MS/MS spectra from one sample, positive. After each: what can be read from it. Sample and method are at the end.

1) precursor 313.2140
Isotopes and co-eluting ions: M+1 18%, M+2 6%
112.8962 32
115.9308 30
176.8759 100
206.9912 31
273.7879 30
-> The ion is C16H34KO3+. Another ion of the same compound would help confirm this. Some main peaks are unassigned, so the spectrum may be mixed. Eluted at 586 s. Collision energy 35.

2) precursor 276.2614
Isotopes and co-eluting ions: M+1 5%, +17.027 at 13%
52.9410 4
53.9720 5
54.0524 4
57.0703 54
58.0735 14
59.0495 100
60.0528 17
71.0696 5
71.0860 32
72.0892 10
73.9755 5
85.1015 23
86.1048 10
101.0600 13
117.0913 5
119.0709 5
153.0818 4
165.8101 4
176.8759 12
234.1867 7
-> Ion C16H35O3+, likely [M+H]+ of C16H34O3; structure open. What was isolated is the M+1 isotope of that ion. (p = 0.92). Eluted at 582 s. Collision energy 35.

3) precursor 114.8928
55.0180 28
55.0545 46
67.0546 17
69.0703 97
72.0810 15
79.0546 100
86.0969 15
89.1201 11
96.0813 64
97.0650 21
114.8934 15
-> No confident formula. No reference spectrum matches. The spectrum may be mixed. Eluted at 585 s. Collision energy 35.

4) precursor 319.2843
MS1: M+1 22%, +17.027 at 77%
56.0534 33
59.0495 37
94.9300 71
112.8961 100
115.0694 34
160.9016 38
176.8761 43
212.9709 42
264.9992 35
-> Tentative composition C18H39O4+. Another ion of the same compound would help confirm this. Some main peaks are unassigned, so the spectrum may be mixed. Eluted at 583 s. Collision energy 35.

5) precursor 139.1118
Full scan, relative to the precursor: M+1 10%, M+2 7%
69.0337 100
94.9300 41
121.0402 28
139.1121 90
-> Ion C9H15O+, likely [M+H]+ of C9H14O; structure open. (p = 0.88). Eluted at 581 s. Collision energy 35.
Fragment ions: 69.0337: C4H5O+ loss of C5H10; 139.1121: C9H15O+ precursor
Ranked candidates for C9H14O [M+H]+: 0.28 Isophorone, CC1=CC(=O)CC(C)(C)C1; 0.09 2-pentylfuran, CCCCCc1ccco1; 0.63 not listed

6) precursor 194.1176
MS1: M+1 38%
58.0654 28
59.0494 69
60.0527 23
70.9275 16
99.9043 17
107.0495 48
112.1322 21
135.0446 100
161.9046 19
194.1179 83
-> Neutral losses: C3H9N to 135.0446. No confident formula. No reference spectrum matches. Eluted at 581 s. Collision energy 35.

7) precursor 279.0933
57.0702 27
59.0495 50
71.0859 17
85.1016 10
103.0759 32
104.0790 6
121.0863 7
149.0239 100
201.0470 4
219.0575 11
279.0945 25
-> Tentative composition C18H16OP+. Some main peaks are unassigned, so the spectrum may be mixed. The spectrum may be mixed. Eluted at 583 s. Collision energy 35.

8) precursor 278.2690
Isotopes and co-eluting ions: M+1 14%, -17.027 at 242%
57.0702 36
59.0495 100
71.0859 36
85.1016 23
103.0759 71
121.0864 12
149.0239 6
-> Tentatively 1-[2-(2-methoxyethoxy)ethoxy]decane, CCCCCCCCCCOCCOCCOC or a related isomer (C15H32O3, [M+NH4]+). Class: Organooxygen compounds. (p = 0.52). Eluted at 582 s. Collision energy 35.
Fragment ions: 57.0702: C4H9+; 59.0495: C3H7O+; 71.0859: C5H11+; 85.1016: C6H13+; 103.0759: C5H11O2+; 121.0864: C5H13O3+
Ranked candidates for C15H32O3 [M+NH4]+: 0.52 1-[2-(2-methoxyethoxy)ethoxy]decane, CCCCCCCCCCOCCOCCOC; 0.04 2-(1-decoxypropan-2-yloxy)ethanol, CCCCCCCCCCOCC(C)OCCO; 0.44 not listed

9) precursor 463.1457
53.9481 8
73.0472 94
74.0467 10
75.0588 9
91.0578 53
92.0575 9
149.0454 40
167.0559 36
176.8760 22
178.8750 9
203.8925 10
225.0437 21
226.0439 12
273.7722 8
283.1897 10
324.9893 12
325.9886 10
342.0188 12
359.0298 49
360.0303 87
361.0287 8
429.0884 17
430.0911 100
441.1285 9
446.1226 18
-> Reads as siloxane background ion. (p = 0.95). Eluted at 584 s. Collision energy 35.

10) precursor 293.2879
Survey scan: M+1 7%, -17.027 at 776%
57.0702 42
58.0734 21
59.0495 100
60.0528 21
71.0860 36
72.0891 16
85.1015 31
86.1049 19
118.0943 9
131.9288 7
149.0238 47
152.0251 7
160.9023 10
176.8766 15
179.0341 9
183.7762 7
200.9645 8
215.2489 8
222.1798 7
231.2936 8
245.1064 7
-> Ion C16H38NO3+, likely [M+NH4]+ of C16H34O3; structure open. What was isolated is the M+1 isotope of that ion. (p = 0.89). Eluted at 583 s. Collision energy 35.

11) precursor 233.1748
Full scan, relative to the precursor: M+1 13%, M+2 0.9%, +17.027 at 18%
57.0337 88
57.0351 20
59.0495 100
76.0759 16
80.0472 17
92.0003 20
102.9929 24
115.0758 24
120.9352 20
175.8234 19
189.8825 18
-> The ion is C12H25O4+. A better scan would help confirm this. (p = 0.97). Eluted at 585 s. Collision energy 35.
Fragment ions: 57.0337: C3H5O+; 59.0495: C3H7O+; 115.0758: C6H11O2+

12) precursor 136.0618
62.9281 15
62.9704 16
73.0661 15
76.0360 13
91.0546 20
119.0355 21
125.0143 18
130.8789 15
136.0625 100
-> The ion is C5H6N5+. The spectrum may be mixed. Eluted at 585 s. Collision energy 35.

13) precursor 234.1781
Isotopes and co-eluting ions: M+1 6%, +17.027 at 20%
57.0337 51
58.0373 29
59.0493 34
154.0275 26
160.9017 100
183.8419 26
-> The ion is C12H25O4+. What was isolated is the M+1 isotope of that ion. Eluted at 581 s. Collision energy 35.

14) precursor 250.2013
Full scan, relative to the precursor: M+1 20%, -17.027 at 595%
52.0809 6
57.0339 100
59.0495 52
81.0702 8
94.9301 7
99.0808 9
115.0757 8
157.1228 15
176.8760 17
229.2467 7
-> Tentative composition C12H28NO4+. (p = 0.67). Eluted at 583 s. Collision energy 35.
Fragment ions: 57.0339: C3H5O+; 59.0495: C3H7O+; 81.0702: C6H9+; 99.0808: C6H11O+; 115.0757: C6H11O2+; 157.1228: C9H17O2+ loss of C3H11NO2
Ranked candidates for C12H24O4 [M+NH4]+: 0.31 C=CCOCC(C)OCC(C)OCC(C)O; 0.05 2-[2-(2-prop-2-enoxypropoxy)propoxy]propan-1-ol, C=CCOC(C)COC(C)COC(C)CO; 0.64 not listed

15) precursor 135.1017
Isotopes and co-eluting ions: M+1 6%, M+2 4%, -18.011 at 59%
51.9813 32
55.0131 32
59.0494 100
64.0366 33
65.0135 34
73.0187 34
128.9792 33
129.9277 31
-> Ion C6H15O3+, likely [M+H]+ of C6H14O3; structure open. Some main peaks are unassigned, so the spectrum may be mixed. Eluted at 582 s. Collision energy 35.

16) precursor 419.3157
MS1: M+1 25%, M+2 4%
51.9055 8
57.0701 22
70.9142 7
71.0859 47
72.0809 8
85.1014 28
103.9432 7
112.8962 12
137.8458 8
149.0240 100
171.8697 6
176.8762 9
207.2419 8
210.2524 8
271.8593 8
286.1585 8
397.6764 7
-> Ion C26H43O4+, likely [M+H]+ of C26H42O4; structure open. Class: Benzene and substituted derivatives. A better scan would help confirm this. (p = 0.93). Eluted at 584 s. Collision energy 35.
Fragment ions: 57.0701: C4H9+; 71.0859: C5H11+; 85.1014: C6H13+; 149.0240: C8H5O3+
Ranked candidates for C26H42O4 [M+H]+: 0.30 Diisononyl phthalate, CC(C)CCCCCCOC(=O)c1ccccc1C(=O)OCCCCCCC(C)C; 0.06 Bis(3,5,5-trimethylhexyl) phthalate, CC(CCOC(=O)c1ccccc1C(=O)OCCC(C)CC(C)(C)C)CC(C)(C)C; 0.03 Dinonyl phthalate, CCCCCCCCCOC(=O)c1ccccc1C(=O)OCCCCCCCCC; 0.03 Octyl decyl phthalate, CCCCCCCCCCOC(=O)c1ccccc1C(=O)OCCCCCCCC; 0.58 not listed

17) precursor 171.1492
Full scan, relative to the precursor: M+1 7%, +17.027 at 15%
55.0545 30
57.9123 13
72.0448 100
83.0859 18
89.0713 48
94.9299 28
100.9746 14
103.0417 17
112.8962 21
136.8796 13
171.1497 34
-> [M+H]+ of C9H18N2O; best candidate, uncertain: 3-Cyclohexyl-1,1-dimethylurea, CN(C)C(=O)NC1CCCCC1. (p = 0.59). Eluted at 586 s. Collision energy 35.
Fragment ions: 55.0545: C4H7+; 72.0448: C3H6NO+ loss of C6H13N; 83.0859: C6H11+ loss of C3H8N2O; 89.0713: C3H9N2O+ loss of C6H10; 171.1497: C9H19N2O+ precursor
Ranked candidates for C9H18N2O [M+H]+: 0.59 3-Cyclohexyl-1,1-dimethylurea, CN(C)C(=O)NC1CCCCC1; 0.05 N,N,4,4,6-pentamethyl-5,6-dihydro-1,3-oxazin-2-amine, CC1CC(C)(C)N=C(N(C)C)O1; 0.36 not listed

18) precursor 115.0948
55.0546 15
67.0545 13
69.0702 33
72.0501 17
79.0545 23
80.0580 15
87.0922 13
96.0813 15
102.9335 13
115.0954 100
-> [M+H]+ of C6H11NO; best candidate, uncertain: Caprolactam, OC1=NCCCCC1. What was isolated is the M+1 isotope of that ion. (p = 0.68) The spectrum may be mixed. Eluted at 583 s. Collision energy 35.

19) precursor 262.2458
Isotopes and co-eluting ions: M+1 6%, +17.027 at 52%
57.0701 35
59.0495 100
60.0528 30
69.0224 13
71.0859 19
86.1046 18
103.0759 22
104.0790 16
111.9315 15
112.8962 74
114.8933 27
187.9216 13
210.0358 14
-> The ion is C15H33O3+. What was isolated is the M+1 isotope of that ion. Eluted at 584 s. Collision energy 35.

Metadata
Source: Vibrio cholerae
Acquired on: Thermo Fusion Orbitrap
Strain: N16961 background
Material: bacterial cells
Method: hilic pos
Sample: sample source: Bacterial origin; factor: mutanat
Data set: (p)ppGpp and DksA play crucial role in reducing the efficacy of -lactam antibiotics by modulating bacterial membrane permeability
